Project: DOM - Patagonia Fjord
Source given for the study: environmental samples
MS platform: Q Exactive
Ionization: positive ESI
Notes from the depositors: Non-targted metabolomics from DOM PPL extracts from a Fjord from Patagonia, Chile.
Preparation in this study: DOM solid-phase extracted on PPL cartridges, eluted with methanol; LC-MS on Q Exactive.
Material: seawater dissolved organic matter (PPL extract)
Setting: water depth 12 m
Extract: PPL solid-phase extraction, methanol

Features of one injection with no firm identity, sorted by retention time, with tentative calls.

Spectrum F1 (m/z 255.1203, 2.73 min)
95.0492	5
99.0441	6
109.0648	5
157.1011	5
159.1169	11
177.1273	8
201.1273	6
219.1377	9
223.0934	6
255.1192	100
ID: Neutral losses: CH4O to 223.0934. Low-mass fragments fit 157.1011 C12H13+, 99.0441 C5H7O2+. No confident formula. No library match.

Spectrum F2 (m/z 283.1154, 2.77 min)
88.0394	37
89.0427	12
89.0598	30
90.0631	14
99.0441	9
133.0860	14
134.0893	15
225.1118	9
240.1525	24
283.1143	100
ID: Best ion formula, uncertain: C12H20NaO6+. Another ion of the same compound would help confirm this.

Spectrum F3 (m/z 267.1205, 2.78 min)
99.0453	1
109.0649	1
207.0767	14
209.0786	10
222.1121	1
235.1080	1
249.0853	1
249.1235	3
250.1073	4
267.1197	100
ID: Ion formula C12H20NaO5+; adduct and structure open. Another ion of the same compound would help confirm this.

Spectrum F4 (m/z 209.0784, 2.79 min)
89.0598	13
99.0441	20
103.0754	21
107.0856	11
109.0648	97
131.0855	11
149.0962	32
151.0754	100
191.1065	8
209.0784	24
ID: Best ion formula, uncertain: C9H14NaO4+. Another ion of the same compound would help confirm this. Estimated probability 0.82.
Peak assignments: m/z 209.0784 C9H14NaO4+ precursor | m/z 151.0754 C9H11O2+ (loss of H3NaO2) | m/z 109.0648 C7H9O+ (loss of C2H5NaO3) | m/z 107.0856 C8H11+ (loss of CH3NaO4) | m/z 103.0754 C5H11O2+ (loss of C4H3NaO2) | m/z 99.0441 C5H7O2+ (loss of C4H7NaO2) | m/z 89.0598 C4H9O2+ (loss of C5H5NaO2)

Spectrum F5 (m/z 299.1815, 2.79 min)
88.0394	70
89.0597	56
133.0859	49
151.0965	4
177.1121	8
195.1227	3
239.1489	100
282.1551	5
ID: Likely NC(=O)OCCOCCOCCOCCOCCO (C11H23NO7, [M+NH4]+). Estimated probability 0.74.
Peak assignments: m/z 282.1551 C11H24NO7+ (loss of NH3) | m/z 239.1489 C10H23O6+ (*OCCOCCOCCOCCOCCO) | m/z 177.1121 C8H17O4+ (*CCOCCOCCOCCO) | m/z 151.0965 C6H15O4+ (*OCCOCCOCCO) | m/z 89.0597 C4H9O2+ (*CCOCCO) | m/z 88.0394 C3H6NO2+
Ranked candidates for C11H23NO7 [M+NH4]+: NC(=O)OCCOCCOCCOCCOCCO 74% | not listed 26%

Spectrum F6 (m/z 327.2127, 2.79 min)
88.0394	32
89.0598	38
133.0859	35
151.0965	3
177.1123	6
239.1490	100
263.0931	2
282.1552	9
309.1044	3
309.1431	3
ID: C13H31N2O7+; most likely C13H27NO7 as [M+NH4]+. No structure assigned. Estimated probability 0.79.
Peak assignments: m/z 282.1552 C11H24NO7+ (loss of C2H7N) | m/z 239.1490 C10H23O6+ (loss of C3H8N2O) | m/z 177.1123 C8H17O4+ (loss of C5H14N2O3) | m/z 89.0598 C4H9O2+ | m/z 88.0394 C3H6NO2+

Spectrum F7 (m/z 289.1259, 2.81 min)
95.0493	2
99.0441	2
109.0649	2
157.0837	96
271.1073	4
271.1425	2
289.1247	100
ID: Neutral losses: C5H8O4 to 157.0837. Tentative formulas, best first: C11H22NaO7+ (65% of fragment height). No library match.

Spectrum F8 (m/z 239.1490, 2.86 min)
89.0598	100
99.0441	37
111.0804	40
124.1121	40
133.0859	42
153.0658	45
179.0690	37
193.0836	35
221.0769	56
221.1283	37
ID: Low-mass fragments fit 153.0658 C7H9N2O2+, 124.1121 C8H14N+, 89.0598 C4H9O2+. No confident formula. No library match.
